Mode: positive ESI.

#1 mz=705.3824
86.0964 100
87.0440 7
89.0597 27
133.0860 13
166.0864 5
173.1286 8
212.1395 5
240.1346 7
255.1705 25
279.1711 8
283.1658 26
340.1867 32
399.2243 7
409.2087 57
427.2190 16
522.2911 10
By mass alone: 173.1286 C8H17N2O2+, 89.0597 C4H9O2+, 87.0440 C4H7O2+, 86.0964 C5H12N+. No confident formula. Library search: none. RT 7.0 min.

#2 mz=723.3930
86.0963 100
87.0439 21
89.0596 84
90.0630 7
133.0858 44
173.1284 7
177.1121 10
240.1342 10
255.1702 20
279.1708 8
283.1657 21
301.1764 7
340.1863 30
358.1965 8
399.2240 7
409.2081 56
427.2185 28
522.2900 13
By mass alone: 173.1284 C8H17N2O2+, 89.0596 C4H9O2+, 87.0439 C4H7O2+, 86.0963 C5H12N+. No confident formula. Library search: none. RT 7.0 min.

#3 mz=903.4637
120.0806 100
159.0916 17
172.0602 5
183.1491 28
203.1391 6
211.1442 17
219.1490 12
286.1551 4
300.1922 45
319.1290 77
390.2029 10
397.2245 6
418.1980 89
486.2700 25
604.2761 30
By mass alone: 159.0916 C10H11N2+, 120.0806 C8H10N+. No confident formula. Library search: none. RT 7.1 min.

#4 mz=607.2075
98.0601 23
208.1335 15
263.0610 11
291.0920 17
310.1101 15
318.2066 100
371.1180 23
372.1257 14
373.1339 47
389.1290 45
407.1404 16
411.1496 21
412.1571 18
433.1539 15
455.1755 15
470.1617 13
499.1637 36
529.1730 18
By mass alone: 98.0601 C5H8NO+. No confident formula. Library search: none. RT 7.2 min.

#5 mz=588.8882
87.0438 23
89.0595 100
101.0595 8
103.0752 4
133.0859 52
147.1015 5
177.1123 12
By mass alone: 101.0595 C5H9O2+, 89.0595 C4H9O2+, 87.0438 C4H7O2+. No confident formula. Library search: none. RT 7.2 min.

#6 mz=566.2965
73.0284 24 C3H5O2+
87.0440 31 C4H7O2+
89.0597 100 C4H9O2+
95.0492 4 C6H7O+
98.0600 13 C5H8NO+
99.0441 16 C5H7O2+
101.0597 13 C5H9O2+
102.0676 6
103.0389 45 C4H7O3+
110.0965 9 C7H12N+
131.0704 4 C6H11O3+
133.0860 50
154.0863 7 C8H12NO2+
177.1123 16 C8H17O4+
352.2119 8 C19H30NO5+
366.2274 8 C20H32NO5+
534.2687 6 C28H40NO9+ (loss of CH4O)
566.2964 34 C29H44NO10+ (precursor)
Ion formula probably C29H44NO10+. (p = 0.68). RT 7.2 min.

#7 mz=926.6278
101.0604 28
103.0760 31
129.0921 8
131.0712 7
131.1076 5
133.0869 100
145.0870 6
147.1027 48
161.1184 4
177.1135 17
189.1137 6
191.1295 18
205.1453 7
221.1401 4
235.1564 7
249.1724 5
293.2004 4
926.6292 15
By mass alone: 103.0760 C5H11O2+, 101.0604 C5H9O2+. No confident formula. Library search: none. RT 7.3 min.

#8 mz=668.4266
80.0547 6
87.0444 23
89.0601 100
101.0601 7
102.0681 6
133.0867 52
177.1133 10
By mass alone: 101.0601 C5H9O2+, 89.0601 C4H9O2+, 87.0444 C4H7O2+. No confident formula. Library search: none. RT 7.3 min.

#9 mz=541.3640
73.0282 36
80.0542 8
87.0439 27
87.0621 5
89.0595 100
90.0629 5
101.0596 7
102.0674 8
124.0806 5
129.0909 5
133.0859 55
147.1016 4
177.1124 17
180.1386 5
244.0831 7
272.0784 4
By mass alone: 101.0596 C5H9O2+, 89.0595 C4H9O2+, 87.0439 C4H7O2+, 73.0282 C3H5O2+. No confident formula. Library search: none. RT 7.7 min.

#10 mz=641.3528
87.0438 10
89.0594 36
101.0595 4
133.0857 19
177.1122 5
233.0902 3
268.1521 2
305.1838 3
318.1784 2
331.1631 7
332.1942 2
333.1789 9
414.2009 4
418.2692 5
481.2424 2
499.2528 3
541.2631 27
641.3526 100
By mass alone: 101.0595 C5H9O2+, 89.0594 C4H9O2+, 87.0438 C4H7O2+. No confident formula. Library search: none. RT 7.7 min.

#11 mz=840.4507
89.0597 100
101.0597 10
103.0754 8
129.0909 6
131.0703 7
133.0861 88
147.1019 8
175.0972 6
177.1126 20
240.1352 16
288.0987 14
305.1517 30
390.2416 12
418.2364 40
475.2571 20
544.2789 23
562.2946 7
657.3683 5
By mass alone: 147.1019 C7H15O3+, 131.0703 C6H11O3+, 129.0909 C7H13O2+, 103.0754 C5H11O2+, 101.0597 C5H9O2+, 89.0597 C4H9O2+. No confident formula. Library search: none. RT 7.8 min.

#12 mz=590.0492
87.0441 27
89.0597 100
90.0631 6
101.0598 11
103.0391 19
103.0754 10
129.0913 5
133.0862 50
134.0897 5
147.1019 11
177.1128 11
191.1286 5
By mass alone: 147.1019 C7H15O3+, 103.0754 C5H11O2+, 103.0391 C4H7O3+, 101.0598 C5H9O2+, 89.0597 C4H9O2+, 87.0441 C4H7O2+. Ranked ion formulas (unconfirmed): C17H20NO22+ 0.45. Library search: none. RT 7.8 min.

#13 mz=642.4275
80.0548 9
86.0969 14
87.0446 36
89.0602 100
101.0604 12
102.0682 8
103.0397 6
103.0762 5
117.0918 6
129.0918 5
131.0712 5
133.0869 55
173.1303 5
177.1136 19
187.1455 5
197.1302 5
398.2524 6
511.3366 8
Ion C31H57N6O8+, likely [M+H]+ of C31H56N6O8; structure open. Likely class: Carboxylic acids and derivatives. What was isolated is the M+1 isotope of that ion. (p = 0.93). RT 8.1 min.

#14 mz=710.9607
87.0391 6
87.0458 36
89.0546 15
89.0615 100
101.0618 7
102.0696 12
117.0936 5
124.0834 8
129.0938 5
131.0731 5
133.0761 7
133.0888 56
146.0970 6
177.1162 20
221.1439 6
By mass alone: 146.0970 C10H12N+. No confident formula. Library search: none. RT 8.1 min.

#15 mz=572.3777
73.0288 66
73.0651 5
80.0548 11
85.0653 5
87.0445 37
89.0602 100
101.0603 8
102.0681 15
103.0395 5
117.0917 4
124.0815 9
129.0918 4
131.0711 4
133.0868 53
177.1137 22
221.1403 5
By mass alone: 103.0395 C4H7O3+, 101.0603 C5H9O2+, 89.0602 C4H9O2+, 87.0445 C4H7O2+, 73.0288 C3H5O2+. No confident formula. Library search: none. RT 8.1 min.

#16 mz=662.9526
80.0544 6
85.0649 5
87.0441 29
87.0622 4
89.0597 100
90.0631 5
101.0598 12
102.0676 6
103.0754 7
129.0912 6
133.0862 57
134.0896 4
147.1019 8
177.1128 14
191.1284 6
By mass alone: 147.1019 C7H15O3+, 129.0912 C7H13O2+, 103.0754 C5H11O2+, 101.0598 C5H9O2+, 89.0597 C4H9O2+, 87.0441 C4H7O2+. No confident formula. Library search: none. RT 8.2 min.

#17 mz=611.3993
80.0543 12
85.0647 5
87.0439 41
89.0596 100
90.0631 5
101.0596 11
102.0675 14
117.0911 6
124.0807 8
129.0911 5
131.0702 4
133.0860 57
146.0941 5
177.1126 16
By mass alone: 129.0911 C7H13O2+, 117.0911 C6H13O2+, 101.0596 C5H9O2+, 89.0596 C4H9O2+, 87.0439 C4H7O2+. No confident formula. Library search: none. RT 8.3 min.

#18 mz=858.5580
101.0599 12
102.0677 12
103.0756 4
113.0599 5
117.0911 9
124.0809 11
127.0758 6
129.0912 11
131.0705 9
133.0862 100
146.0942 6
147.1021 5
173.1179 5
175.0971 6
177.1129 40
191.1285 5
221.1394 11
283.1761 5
By mass alone: 147.1021 C7H15O3+, 131.0705 C6H11O3+, 129.0912 C7H13O2+, 127.0758 C7H11O2+, 117.0911 C6H13O2+, 113.0599 C6H9O2+, 101.0599 C5H9O2+. No confident formula. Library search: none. RT 8.3 min.

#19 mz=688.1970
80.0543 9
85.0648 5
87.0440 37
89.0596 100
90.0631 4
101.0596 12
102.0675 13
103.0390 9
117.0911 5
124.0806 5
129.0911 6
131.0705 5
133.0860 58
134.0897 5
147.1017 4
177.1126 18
By mass alone: 129.0911 C7H13O2+, 103.0390 C4H7O3+, 101.0596 C5H9O2+, 89.0596 C4H9O2+, 87.0440 C4H7O2+, 85.0648 C5H9O+. No confident formula. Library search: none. RT 8.4 min.

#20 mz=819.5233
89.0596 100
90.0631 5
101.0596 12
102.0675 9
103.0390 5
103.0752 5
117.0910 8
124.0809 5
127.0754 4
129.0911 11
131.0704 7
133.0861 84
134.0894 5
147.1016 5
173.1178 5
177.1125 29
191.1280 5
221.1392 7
By mass alone: 147.1016 C7H15O3+, 131.0704 C6H11O3+, 129.0911 C7H13O2+, 117.0910 C6H13O2+, 103.0390 C4H7O3+, 101.0596 C5H9O2+, 89.0596 C4H9O2+. No confident formula. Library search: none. RT 8.4 min.

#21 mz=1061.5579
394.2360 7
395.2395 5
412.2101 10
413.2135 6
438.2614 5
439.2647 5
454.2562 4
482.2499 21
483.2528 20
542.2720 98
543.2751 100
The ion is C56H82N2NaO16+. This ion alone may not settle the call. Much of the strong signal is not assigned to this ion. RT 8.4 min.

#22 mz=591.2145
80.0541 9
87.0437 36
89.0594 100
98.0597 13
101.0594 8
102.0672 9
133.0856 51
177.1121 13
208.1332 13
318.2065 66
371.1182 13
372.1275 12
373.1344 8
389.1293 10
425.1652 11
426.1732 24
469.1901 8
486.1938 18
By mass alone: 101.0594 C5H9O2+, 98.0597 C5H8NO+, 89.0594 C4H9O2+, 87.0437 C4H7O2+. No confident formula. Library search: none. RT 8.4 min.

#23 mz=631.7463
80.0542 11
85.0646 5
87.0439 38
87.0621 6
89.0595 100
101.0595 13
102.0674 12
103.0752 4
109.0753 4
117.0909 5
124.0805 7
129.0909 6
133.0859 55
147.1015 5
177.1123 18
By mass alone: 129.0909 C7H13O2+, 117.0909 C6H13O2+, 101.0595 C5H9O2+, 89.0595 C4H9O2+, 87.0439 C4H7O2+, 85.0646 C5H9O+. No confident formula. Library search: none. RT 8.5 min.

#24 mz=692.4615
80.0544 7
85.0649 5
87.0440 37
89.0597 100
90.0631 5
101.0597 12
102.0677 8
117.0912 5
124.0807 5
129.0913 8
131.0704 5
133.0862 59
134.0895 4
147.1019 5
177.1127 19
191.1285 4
By mass alone: 147.1019 C7H15O3+, 131.0704 C6H11O3+, 129.0913 C7H13O2+, 101.0597 C5H9O2+, 89.0597 C4H9O2+, 87.0440 C4H7O2+, 85.0649 C5H9O+. Ranked ion formulas (unconfirmed): C35H66NO12+ 0.14. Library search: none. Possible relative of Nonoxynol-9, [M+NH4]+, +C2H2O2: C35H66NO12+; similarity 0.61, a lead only. RT 8.7 min.

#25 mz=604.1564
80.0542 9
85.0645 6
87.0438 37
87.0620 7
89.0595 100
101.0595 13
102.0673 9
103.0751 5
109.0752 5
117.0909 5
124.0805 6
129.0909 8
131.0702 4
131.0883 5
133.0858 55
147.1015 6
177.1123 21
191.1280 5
By mass alone: 147.1015 C7H15O3+, 129.0909 C7H13O2+, 117.0909 C6H13O2+, 103.0751 C5H11O2+, 101.0595 C5H9O2+, 89.0595 C4H9O2+, 87.0438 C4H7O2+, 85.0645 C5H9O+. Ranked ion formulas (unconfirmed): C17H34NO22+ 0.08. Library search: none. RT 8.7 min.

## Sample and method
Organism or sample type: Burkholderia
Acquired on: Orbitrap ID-X
Genotype: empty vector control
Extract: XAD resin
Method: Orbitrap ID-X LC-MS/MS
Study: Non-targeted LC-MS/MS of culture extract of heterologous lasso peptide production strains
